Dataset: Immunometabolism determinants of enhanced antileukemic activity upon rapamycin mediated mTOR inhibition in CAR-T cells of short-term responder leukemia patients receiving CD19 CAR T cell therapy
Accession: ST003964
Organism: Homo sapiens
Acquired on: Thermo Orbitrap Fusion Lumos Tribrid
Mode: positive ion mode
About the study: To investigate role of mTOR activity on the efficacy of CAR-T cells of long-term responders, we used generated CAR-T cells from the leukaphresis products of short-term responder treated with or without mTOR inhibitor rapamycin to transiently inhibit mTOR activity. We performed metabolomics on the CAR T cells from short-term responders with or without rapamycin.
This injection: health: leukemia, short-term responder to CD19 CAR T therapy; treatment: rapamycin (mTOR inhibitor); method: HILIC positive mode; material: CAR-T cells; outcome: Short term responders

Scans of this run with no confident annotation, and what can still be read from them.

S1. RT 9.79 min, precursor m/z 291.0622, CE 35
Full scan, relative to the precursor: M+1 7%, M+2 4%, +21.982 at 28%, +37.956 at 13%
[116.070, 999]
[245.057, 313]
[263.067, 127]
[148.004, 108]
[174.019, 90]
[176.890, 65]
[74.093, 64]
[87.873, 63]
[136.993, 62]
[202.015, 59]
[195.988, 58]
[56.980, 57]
C8H16N2NaO6S+; most likely C8H16N2O6S as [M+Na]+. No structure assigned. This ion alone may not settle the call.

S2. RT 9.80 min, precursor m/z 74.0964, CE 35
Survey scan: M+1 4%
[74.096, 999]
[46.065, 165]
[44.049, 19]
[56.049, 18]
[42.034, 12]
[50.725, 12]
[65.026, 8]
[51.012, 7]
Main product ions: 46.065 C2H8N+, 44.049 C2H6N+. The ion is C4H12N+. Likely class: Organonitrogen compounds. Possibly formed in the source.

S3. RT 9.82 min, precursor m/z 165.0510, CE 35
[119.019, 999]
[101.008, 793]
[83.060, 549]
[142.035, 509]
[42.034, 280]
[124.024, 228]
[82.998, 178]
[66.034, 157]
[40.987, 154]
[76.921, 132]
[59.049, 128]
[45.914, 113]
Probably not a sample metabolite as such: magnesium adduct ion, MgC6H9N2O2+.

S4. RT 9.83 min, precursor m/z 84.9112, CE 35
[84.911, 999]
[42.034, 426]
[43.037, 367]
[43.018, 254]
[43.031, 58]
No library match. No formula scored well.

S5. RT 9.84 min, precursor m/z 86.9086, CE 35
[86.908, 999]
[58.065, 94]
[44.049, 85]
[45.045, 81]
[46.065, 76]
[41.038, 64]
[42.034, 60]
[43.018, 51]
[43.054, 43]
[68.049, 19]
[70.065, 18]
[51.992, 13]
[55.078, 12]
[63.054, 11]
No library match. No formula scored well.

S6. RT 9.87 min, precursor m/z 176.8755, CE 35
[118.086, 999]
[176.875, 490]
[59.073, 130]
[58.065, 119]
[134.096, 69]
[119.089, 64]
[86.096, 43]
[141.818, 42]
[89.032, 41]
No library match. No formula scored well.

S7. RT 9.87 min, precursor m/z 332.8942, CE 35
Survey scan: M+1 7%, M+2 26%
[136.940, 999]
Likely inorganic or metal-containing ion. A better scan would help confirm this.

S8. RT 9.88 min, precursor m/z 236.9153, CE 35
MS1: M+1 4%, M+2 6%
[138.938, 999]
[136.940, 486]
Likely inorganic or metal-containing ion.
